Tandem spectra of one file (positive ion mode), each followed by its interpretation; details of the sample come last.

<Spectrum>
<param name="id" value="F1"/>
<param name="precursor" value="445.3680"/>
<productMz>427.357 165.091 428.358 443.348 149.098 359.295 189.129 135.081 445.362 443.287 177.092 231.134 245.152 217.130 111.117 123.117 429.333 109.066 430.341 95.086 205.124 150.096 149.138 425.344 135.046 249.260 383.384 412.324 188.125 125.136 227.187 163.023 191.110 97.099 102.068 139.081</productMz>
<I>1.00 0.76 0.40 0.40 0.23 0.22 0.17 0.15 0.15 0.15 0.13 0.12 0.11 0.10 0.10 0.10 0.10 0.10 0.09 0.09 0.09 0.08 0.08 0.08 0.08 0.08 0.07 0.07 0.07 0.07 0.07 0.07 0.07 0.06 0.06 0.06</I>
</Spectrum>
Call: Losses from the precursor: H2O to 427.357. Ion C29H49O3+, likely [M+H]+ of C29H48O3; structure open. Class: Prenol lipids. Eluted at 7.4 min.
Ranked candidates for C29H48O3 [M+H]+: 0.05 Cc1c(C)c2c(c(C=O)c1O)CCC(C)(CCCC(C)CCCC(C)CCCC(C)C)O2 | 0.04 Cc1c(C)c2c(c(C)c1O)CCC(C)(CCCC(C)CCCC(C)CCCC(C)C=O)O2 (in silico) | 0.04 Cc1c(C)c2c(c(C)c1O)CC(=O)C(C)(CCCC(C)CCCC(C)CCCC(C)C)O2 | 0.87 not listed

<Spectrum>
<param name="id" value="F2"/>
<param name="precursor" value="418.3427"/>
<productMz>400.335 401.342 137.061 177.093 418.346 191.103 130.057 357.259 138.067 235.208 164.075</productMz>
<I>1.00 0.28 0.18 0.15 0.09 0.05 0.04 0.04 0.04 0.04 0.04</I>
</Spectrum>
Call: Best ion formula, uncertain: C25H44N3O2+. This scan alone may not settle the call. Eluted at 7.6 min.

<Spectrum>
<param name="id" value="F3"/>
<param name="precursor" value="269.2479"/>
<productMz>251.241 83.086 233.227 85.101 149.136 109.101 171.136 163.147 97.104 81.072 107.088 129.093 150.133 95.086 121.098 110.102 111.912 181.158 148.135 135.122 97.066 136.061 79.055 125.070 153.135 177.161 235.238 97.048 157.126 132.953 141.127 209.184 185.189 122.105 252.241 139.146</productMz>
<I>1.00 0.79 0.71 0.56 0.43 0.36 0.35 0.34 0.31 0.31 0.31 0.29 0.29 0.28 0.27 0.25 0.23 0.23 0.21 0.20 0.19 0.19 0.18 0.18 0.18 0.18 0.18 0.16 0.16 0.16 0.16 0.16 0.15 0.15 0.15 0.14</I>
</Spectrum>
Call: Losses from the precursor: 2 H2O to 233.227. The ion is C17H33O2+. Some main peaks are unassigned, so the spectrum may be mixed. Eluted at 7.5 min.

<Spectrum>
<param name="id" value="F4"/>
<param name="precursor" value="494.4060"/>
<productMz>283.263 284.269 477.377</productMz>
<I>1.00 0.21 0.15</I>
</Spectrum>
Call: Losses from the precursor: NH3 to 477.377. The ion is C26H56NO7+. Some main peaks are unassigned, so the spectrum may be mixed. Eluted at 7.6 min.

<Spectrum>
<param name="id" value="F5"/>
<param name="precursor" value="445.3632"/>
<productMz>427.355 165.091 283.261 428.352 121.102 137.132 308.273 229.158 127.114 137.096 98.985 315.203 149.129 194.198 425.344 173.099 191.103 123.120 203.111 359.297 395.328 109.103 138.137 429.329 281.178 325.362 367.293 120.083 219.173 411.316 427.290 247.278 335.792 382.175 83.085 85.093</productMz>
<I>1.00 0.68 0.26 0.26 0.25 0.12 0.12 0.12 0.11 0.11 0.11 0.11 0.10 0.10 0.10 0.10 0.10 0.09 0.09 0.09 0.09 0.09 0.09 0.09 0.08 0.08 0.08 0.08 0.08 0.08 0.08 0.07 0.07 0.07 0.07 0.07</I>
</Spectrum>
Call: Best ion formula, uncertain: C24H49N2O5+. Eluted at 7.5 min.

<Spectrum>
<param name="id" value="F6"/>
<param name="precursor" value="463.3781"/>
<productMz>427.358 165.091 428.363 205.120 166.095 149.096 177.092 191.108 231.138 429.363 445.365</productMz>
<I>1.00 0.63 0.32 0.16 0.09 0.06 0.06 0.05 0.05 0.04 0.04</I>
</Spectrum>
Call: Losses from the precursor: 2 H2O to 427.358. Tentatively Cc1c(C)c2c(c(C)c1O)CCC(C)(CCCC(C)CCCC(C)(O)CCCC(C)(C)O)O2 or a related isomer (C29H50O4, [M+H]+). Class: Prenol lipids. Eluted at 7.4 min.
Ranked candidates for C29H50O4 [M+H]+: 0.37 Cc1c(C)c2c(c(C)c1O)CCC(C)(CCCC(C)CCCC(C)(O)CCCC(C)(C)O)O2 | 0.10 CC1=C(C)C(=O)C(CCC(C)(O)CCCC(C)CCCC(C)CCCC(C)(C)O)=C(C)C1=O | 0.09 Cc1c(C)c2c(c(C)c1O)CCC(C)(CCCC(C)CC(O)CC(C)CCCC(C)(C)O)O2 | 0.04 Cc1c(C)c2c(c(C)c1O)CC(O)C(C)(CCCC(C)CCCC(C)CCCC(C)CO)O2 (in silico) | 0.40 not listed

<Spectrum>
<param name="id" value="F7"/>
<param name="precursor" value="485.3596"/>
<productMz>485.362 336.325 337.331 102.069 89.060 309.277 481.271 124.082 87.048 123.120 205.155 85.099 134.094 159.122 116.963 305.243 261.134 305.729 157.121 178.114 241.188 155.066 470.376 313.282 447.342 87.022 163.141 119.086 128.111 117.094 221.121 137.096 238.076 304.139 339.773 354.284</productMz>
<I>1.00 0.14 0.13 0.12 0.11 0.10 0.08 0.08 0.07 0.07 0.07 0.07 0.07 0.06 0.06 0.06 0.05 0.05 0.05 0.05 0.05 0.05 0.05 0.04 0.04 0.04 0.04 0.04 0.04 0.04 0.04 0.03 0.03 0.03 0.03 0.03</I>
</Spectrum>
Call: Best ion formula, uncertain: C31H49O4+. This scan alone may not settle the call. Eluted at 7.5 min.

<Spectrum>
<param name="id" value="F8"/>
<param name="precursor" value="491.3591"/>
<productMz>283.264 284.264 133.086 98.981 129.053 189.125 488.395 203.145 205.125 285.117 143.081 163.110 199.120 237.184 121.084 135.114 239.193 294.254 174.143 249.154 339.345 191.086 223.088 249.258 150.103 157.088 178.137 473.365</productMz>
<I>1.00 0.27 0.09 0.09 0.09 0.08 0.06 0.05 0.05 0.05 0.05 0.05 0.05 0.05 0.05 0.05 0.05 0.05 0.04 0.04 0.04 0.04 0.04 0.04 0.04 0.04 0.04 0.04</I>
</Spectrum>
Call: Best ion formula, uncertain: C26H51O8+. Eluted at 7.5 min.
Ranked candidates for C26H50O8 [M+H]+: 0.10 CCCCCCCCCCCCCCCC(=O)OCCOCCOCCOCCOCC(=O)O | 0.04 2,3,4,5,6-pentahydroxyhexyl (Z)-11-nonoxyundec-8-enoate, CCCCCCCCCOCCC=CCCCCCCC(=O)OCC(O)C(O)C(O)C(O)CO | 0.86 not listed

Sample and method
Organism: Homo sapiens
Instrument: maXis
Study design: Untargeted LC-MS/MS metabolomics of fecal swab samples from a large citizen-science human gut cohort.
Clinical group: unhealthy (not otherwise specified)
Material: feces
Extract: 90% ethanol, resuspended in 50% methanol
Project: AmericanGut3K dataset
